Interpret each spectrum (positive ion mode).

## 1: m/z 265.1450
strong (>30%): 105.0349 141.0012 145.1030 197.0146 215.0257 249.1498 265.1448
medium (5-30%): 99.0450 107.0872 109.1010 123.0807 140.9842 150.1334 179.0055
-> Tentative composition C15H21O4+. Eluted at 4.2 min.

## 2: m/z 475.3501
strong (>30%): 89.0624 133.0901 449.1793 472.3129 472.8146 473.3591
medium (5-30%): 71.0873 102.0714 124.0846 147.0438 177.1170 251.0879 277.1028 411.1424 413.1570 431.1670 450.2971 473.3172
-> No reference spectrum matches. No confident formula. Fragments with one fitting formula: 71.0873 C5H11+. Eluted at 7.3 min.

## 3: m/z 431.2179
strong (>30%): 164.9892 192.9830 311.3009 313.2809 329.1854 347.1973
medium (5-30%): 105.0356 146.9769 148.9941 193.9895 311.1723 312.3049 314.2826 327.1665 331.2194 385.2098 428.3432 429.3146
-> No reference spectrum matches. No confident formula. Precursor loses CH2O2 to 385.2098. Eluted at 8.0 min.

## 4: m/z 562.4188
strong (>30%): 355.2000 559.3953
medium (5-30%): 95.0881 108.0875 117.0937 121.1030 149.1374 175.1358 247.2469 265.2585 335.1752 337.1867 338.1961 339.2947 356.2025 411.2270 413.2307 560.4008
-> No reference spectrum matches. No confident formula. Fragments with one fitting formula: 121.1030 C9H13+. Eluted at 8.1 min.

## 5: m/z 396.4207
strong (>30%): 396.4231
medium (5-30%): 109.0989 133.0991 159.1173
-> Tentative composition C26H54NO+. A better scan would help confirm this. Eluted at 11.0 min.

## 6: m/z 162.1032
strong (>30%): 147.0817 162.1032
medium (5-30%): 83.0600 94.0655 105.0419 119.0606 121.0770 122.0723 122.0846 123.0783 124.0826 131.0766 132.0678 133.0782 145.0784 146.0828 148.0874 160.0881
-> Tentative composition C9H12N3+. A better scan would help confirm this. Eluted at 12.2 min.

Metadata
Sample origin: Homo sapiens
MS platform: maXis
Preparation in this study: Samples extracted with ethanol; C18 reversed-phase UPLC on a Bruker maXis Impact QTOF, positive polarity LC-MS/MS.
Method: C18 RP-UPLC maXis Impact positive mode
Material: feces
Clinical group: healthy late preterm infant
Tags: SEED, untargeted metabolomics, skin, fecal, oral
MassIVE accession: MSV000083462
